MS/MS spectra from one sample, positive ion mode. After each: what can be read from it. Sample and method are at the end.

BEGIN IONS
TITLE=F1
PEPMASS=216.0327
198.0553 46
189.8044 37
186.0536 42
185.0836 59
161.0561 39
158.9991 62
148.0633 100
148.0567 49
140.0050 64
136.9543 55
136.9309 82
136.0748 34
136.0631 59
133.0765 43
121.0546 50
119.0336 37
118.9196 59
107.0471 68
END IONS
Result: Tentative composition C8H10NO4S+. May be an in-source fragment. Much of the strong signal is not assigned to this ion. It comes off at 1.2 min. CE 15.

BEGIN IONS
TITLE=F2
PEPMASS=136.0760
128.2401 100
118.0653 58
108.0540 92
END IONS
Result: Ion formula C8H10NO+; adduct and structure open. May be an in-source fragment. Much of the strong signal is not assigned to this ion. It comes off at 1.2 min. CE 15.

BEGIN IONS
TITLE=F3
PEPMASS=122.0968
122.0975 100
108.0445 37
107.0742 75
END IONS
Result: Ion C8H12N+, likely [M+H]+ of C8H11N; structure open. This scan alone may not settle the call. It comes off at 1.2 min. CE 15.
Ranked candidates for C8H11N [M+H]+: N,N-Dimethylaniline, CN(C)c1ccccc1 30%; 2,4-Dimethylaniline, Cc1ccc(N)c(C)c1 8%; 3,4-Dimethylaniline, Cc1ccc(N)cc1C 7%; something else 55%

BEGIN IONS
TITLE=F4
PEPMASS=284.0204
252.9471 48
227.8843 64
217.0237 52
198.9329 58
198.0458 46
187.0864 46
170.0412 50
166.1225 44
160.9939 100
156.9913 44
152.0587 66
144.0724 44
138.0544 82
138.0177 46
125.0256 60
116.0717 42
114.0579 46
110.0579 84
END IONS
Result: Ion formula C9H11NNaO6S+; adduct and structure open. Another ion of the same compound would help confirm this. Much of the strong signal is not assigned to this ion. It comes off at 1.2 min. CE 15.

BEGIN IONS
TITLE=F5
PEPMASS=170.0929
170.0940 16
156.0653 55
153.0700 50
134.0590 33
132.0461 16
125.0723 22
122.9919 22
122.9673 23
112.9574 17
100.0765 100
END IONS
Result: Tentative composition C7H12N3O2+. It comes off at 1.3 min. CE 15.

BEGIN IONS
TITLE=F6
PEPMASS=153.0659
153.0665 100 precursor
151.0141 19
136.0762 5
136.0401 89 C7H6NO2+ (NH3 lost)
127.0844 7
126.0540 5 C6H8NO2+ (HCN lost)
122.0978 5
122.0262 8
111.0650 11
110.0702 5
110.0592 25 C6H8NO+ (HNCO lost)
108.0439 21 C6H6NO+ (CH3NO lost)
END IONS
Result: [M+H]+ of C7H8N2O2, probably N1-Methyl-2-pyridone-5-carboxamide, Cn1cc(C(N)=O)ccc1=O. Class: Pyridines and derivatives. It comes off at 1.3 min. CE 15.
Ranked candidates for C7H8N2O2 [M+H]+: N1-Methyl-2-pyridone-5-carboxamide, Cn1cc(C(N)=O)ccc1=O 81%; something else 19%

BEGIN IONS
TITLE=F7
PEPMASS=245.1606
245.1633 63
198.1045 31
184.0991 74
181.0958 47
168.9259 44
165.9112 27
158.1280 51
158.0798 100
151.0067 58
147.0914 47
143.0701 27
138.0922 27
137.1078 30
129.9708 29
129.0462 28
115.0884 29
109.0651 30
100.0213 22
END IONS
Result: Small ions: 158.1280 C7H16N3O+, 137.1078 C8H13N2+. It comes off at 1.3 min. CE 15.

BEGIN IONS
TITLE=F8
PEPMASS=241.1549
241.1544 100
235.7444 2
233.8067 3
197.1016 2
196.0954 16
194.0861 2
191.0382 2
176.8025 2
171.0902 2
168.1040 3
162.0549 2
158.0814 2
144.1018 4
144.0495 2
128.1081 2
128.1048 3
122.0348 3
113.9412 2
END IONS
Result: Tentative composition C12H21N2O3+. This scan alone may not settle the call. It comes off at 1.3 min. CE 15.

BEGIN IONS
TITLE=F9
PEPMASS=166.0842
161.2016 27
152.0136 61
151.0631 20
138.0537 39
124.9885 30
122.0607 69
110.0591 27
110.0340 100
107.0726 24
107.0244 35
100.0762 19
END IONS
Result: Tentative composition C7H13NNaO2+. Another ion of the same compound would help confirm this. It comes off at 1.3 min. CE 15.

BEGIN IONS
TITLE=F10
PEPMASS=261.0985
148.0384 7 C8H6NO2+
115.0705 7
114.0664 100 C4H8N3O+
113.0591 3
END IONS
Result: Tentative composition C12H13N4O3+. It comes off at 1.4 min. CE 15.

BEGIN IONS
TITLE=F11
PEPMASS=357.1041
288.0212 7
285.0016 4
247.0841 5 C11H11N4O3+
225.0570 4
223.0838 11 C9H11N4O3+
213.0440 4
188.0469 9
182.0732 22
182.0692 7
181.9859 4
181.0720 100 C7H9N4O2+
178.0598 5 C8H8N3O2+
157.8974 4
139.0544 4
138.0653 5 C6H8N3O+
135.0695 4
124.0516 37 C5H6N3O+
122.0101 5
END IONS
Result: Ion C13H17N4O8+, likely [M+H]+ of C13H16N4O8; structure open. This scan alone may not settle the call. It comes off at 1.4 min. CE 15.

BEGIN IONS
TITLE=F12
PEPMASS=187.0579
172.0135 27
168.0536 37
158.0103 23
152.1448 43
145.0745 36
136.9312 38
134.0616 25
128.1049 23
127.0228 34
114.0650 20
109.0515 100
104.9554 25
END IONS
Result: Small ions: 114.0650 C4H8N3O+. It comes off at 1.4 min. CE 15.

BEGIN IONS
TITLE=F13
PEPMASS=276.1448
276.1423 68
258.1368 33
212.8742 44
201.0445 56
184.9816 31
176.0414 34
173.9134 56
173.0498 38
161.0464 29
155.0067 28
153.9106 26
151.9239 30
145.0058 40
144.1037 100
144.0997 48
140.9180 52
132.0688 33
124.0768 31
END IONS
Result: Losses from the precursor: C5H8O4 to 144.1037. Small ions: 124.0768 C7H10NO+. It comes off at 1.5 min. CE 15.

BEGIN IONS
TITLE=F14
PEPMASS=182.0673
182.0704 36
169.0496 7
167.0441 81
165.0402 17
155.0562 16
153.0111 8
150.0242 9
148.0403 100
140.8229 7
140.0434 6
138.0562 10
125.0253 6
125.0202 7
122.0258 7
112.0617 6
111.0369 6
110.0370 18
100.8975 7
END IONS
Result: Ion formula C6H8N5O2+; adduct and structure open. This scan alone may not settle the call. It comes off at 1.5 min. CE 15.

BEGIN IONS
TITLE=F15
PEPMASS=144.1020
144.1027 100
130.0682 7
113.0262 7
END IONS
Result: Ion formula C7H14NO2+; adduct and structure open. This scan alone may not settle the call. It comes off at 1.5 min. CE 15.

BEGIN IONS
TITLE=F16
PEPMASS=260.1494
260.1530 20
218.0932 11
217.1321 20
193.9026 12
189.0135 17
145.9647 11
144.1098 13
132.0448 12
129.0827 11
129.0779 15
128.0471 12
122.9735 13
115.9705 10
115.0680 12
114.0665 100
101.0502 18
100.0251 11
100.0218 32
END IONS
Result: Unknown. It comes off at 1.6 min. CE 15.

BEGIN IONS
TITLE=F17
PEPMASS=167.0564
167.0569 34 precursor
156.0653 4
155.0594 6
150.0299 14 C6H4N3O2+ (NH3 lost)
125.0506 8
125.0244 9
124.0504 100 C5H6N3O+ (HNCO lost)
123.0542 4
122.0935 6
121.0837 9
120.0825 26
120.0782 9
118.0663 4
111.0386 4
110.0553 7
110.0359 21 C4H4N3O+ (C2H3NO lost)
109.0535 4
103.0535 39
END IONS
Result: Ion C6H7N4O2+, likely [M+H]+ of C6H6N4O2; structure open. This scan alone may not settle the call. It comes off at 1.6 min. CE 15.
Ranked candidates for C6H6N4O2 [M+H]+: 3-Methylxanthine, Cn1c(=O)[nH]c(=O)c2[nH]cnc21 16%; 7-methylxanthine, Cn1cnc2nc(O)nc(O)c21 8%; 1-Methylxanthine, Cn1c(=O)[nH]c2nc[nH]c2c1=O 6%; 2-methoxy-1,7-dihydropurin-6-one, COc1nc2nc[nH]c2c(=O)[nH]1 3%; something else 67%

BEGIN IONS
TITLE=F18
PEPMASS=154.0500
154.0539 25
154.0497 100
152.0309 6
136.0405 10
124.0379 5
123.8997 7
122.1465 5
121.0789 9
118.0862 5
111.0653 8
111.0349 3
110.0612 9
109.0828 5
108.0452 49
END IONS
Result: Losses from the precursor: H2O to 136.0405, CO2 to 110.0612, CH2O2 to 108.0452. Small ions: 110.0612 C6H8NO+. It comes off at 1.6 min. CE 15.

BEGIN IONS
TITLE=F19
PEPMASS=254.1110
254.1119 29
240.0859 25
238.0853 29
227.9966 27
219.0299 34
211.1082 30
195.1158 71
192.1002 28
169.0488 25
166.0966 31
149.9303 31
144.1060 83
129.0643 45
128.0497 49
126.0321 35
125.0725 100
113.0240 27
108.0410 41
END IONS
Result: Small ions: 125.0725 C6H9N2O+, 113.0240 C5H5O3+. It comes off at 1.6 min. CE 15.

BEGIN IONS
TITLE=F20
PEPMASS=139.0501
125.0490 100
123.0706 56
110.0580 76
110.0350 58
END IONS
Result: Tentative composition C6H7N2O2+. This scan alone may not settle the call. Much of the strong signal is not assigned to this ion. It comes off at 1.6 min. CE 15.

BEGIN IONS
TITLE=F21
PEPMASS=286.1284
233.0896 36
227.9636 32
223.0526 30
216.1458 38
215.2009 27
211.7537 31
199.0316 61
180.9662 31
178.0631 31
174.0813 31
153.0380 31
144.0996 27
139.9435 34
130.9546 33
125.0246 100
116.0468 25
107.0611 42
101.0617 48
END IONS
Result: Tentative composition C13H20NO6+. This scan alone may not settle the call. Much of the strong signal is not assigned to this ion. It comes off at 1.7 min. CE 15.

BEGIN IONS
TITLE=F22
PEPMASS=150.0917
150.0919 100 precursor
136.0759 4 C8H10NO+ (CH2 lost)
136.0144 18
136.0094 3
135.0326 2
134.0616 7
130.9625 3
123.0687 2
123.0440 3
122.0610 8 C7H8NO+ (C2H4 lost)
121.0474 3
120.0441 10 C7H6NO+ (C2H6 lost)
110.0601 2 C6H8NO+ (C3H4 lost)
109.0521 18
108.0468 5
108.0436 19 C6H6NO+ (C3H6 lost)
105.0452 4
100.9337 2
END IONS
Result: Tentative composition C9H12NO+. It comes off at 1.7 min. CE 15.

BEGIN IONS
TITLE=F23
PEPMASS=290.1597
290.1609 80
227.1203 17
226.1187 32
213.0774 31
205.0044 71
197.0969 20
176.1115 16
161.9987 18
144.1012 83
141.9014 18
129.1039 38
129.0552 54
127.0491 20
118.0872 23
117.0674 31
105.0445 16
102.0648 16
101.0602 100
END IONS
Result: Tentative composition C13H24NO6+. This scan alone may not settle the call. It comes off at 1.7 min. CE 15.

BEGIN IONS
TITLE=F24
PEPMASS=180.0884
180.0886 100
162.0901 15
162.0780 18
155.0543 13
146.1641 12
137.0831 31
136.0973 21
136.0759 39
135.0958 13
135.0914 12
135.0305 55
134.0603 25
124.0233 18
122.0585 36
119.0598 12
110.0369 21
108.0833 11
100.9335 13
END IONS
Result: Ion C7H10N5O+, likely [M+H]+ of C7H9N5O; structure open. It comes off at 1.7 min. CE 15.

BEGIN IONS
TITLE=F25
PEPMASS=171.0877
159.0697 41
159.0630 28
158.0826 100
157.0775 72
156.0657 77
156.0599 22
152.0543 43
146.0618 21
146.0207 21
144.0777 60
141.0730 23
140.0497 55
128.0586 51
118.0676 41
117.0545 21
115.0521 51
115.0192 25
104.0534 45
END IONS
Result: Tentative composition C6H11N4O2+. This scan alone may not settle the call. Much of the strong signal is not assigned to this ion. It comes off at 1.8 min. CE 15.

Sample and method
Acquired on: Waters SYNAPT G2-S
